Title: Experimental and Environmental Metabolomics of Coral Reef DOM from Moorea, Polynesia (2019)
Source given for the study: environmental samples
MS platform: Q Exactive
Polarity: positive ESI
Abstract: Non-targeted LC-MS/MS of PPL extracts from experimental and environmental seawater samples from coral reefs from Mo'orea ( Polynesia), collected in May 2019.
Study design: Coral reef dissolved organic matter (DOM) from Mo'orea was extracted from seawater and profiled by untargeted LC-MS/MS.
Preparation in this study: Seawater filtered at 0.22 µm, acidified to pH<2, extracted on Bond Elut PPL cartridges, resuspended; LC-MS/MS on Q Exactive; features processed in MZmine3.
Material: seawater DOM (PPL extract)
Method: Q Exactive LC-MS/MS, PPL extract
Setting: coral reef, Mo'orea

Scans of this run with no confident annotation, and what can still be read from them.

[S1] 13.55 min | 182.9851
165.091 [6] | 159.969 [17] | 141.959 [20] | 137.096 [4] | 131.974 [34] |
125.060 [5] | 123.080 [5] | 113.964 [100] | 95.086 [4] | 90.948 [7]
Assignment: Reads as iron adduct ion (FeC5H7N2O2+). Estimated probability 0.93.

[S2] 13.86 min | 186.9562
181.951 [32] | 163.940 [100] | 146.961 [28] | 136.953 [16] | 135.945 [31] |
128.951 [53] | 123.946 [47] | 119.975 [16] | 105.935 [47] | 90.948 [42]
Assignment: Reads as inorganic or metal-containing ion. Estimated probability 0.80.

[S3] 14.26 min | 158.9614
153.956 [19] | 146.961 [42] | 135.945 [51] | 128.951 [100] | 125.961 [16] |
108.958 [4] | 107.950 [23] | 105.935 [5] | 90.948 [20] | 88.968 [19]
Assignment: Reads as inorganic or metal-containing ion. Estimated probability 0.80.

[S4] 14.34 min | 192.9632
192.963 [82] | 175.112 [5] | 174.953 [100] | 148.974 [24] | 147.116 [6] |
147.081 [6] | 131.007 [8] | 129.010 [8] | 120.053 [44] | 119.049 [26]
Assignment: Best ion formula, uncertain: C7H5Cl2O2+. What was isolated is the M+2 isotope of that ion.

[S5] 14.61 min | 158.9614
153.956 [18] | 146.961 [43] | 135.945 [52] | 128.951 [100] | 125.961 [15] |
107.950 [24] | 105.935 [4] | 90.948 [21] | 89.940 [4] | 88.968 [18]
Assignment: Reads as inorganic or metal-containing ion. Estimated probability 0.80.

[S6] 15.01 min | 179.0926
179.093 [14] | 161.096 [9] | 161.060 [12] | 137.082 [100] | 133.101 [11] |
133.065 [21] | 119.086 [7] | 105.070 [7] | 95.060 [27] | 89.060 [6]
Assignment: Best ion formula, uncertain: C8H11N4O+. Estimated probability 0.65.
Peak formulas, by exact mass: 95.060: C5H7N2+ loss of C3H4N2O; 137.082: C6H9N4+ loss of C2H2O; 179.093: C8H11N4O+ (precursor)
